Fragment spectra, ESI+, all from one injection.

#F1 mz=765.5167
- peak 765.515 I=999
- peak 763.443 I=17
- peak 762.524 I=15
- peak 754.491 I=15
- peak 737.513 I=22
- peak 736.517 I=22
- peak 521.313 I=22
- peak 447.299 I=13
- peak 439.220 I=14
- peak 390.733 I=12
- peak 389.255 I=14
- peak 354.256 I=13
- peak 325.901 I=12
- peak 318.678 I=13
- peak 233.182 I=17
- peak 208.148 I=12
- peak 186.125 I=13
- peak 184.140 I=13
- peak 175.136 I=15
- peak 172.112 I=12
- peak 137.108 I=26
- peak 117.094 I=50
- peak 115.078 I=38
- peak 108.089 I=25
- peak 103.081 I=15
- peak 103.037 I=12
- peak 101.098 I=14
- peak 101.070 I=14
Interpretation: Low-mass fragments fit 172.112 C12H14N+, 137.108 C8H13N2+, 101.070 C4H9N2O+. Formula: undetermined. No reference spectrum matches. RT 507 s.

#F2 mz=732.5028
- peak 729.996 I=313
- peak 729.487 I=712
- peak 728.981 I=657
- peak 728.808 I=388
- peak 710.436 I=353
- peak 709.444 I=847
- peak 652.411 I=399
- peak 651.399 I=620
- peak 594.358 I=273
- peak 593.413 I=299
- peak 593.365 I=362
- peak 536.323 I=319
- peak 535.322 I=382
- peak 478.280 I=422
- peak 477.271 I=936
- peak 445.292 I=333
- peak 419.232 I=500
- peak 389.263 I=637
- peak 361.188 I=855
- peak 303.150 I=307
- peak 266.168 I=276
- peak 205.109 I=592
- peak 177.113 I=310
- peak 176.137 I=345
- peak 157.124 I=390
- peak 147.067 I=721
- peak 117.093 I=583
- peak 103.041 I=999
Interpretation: Low-mass fragments fit 157.124 C9H17O2+. Formula: undetermined. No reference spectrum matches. RT 510 s.

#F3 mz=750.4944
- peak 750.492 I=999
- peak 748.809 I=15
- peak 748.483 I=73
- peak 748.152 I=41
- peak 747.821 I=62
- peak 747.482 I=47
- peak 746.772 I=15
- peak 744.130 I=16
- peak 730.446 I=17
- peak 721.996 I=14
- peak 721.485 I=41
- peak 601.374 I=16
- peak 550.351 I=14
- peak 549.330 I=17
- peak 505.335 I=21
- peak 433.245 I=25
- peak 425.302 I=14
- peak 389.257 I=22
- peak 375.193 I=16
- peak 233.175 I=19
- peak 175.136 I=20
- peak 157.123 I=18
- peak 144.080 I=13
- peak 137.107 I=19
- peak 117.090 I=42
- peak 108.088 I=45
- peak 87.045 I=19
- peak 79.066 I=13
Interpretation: Low-mass fragments fit 87.045 C4H7O2+. Formula: undetermined. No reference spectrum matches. RT 521 s.

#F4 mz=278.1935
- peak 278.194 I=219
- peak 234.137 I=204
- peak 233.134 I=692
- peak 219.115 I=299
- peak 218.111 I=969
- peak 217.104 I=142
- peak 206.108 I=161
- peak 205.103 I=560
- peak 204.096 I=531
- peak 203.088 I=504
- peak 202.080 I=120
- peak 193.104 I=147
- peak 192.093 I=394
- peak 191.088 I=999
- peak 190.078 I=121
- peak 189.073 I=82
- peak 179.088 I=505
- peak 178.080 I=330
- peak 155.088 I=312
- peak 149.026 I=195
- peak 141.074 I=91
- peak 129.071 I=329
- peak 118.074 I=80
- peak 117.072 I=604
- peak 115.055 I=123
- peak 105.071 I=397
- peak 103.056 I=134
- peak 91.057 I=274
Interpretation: The ion is C20H24N+. This scan alone may not settle the call. Some main peaks are unassigned, so the spectrum may be mixed. RT 529 s.

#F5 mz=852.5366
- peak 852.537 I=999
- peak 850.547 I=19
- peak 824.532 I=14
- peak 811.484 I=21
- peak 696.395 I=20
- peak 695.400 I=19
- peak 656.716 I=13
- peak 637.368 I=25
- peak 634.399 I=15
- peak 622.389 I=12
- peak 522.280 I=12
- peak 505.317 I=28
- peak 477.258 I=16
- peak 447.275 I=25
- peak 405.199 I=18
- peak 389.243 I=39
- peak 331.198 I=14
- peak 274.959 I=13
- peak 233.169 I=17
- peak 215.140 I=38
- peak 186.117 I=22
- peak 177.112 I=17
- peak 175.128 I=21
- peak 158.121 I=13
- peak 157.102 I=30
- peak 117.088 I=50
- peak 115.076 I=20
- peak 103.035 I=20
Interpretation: Low-mass fragments fit 157.102 C12H13+. Formula: undetermined. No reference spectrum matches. RT 540 s.

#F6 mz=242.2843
- peak 242.285 I=957 (precursor)
- peak 226.116 I=33
- peak 226.080 I=39
- peak 214.089 I=34
- peak 212.137 I=32
- peak 200.136 I=41
- peak 198.223 I=80 (C13H28N+ (loss of C3H8))
- peak 188.231 I=40
- peak 186.223 I=301 (C12H28N+ (loss of C4H8))
- peak 185.219 I=32
- peak 184.205 I=134
- peak 176.081 I=42
- peak 173.084 I=40
- peak 170.102 I=34
- peak 160.091 I=59
- peak 160.003 I=36
- peak 143.163 I=72
- peak 142.160 I=999 (C9H20N+)
- peak 142.011 I=34
- peak 135.898 I=43
- peak 133.979 I=41
- peak 130.158 I=182
- peak 128.144 I=102 (C8H18N+)
- peak 109.114 I=37
- peak 101.117 I=59
- peak 100.114 I=122
- peak 97.100 I=34
- peak 68.079 I=36
Interpretation: The ion is C16H36N+. This scan alone may not settle the call. RT 840 s.

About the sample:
Source: Mus musculus
Mass spectrometer: maXis
Run details: time: day of treatment: d6; method: C18 reverse phase, positive ESI LC-MS/MS; treatment: pHMO in drinking water; material: feces; treatment stage: Treatment
Keywords: Metabolomics
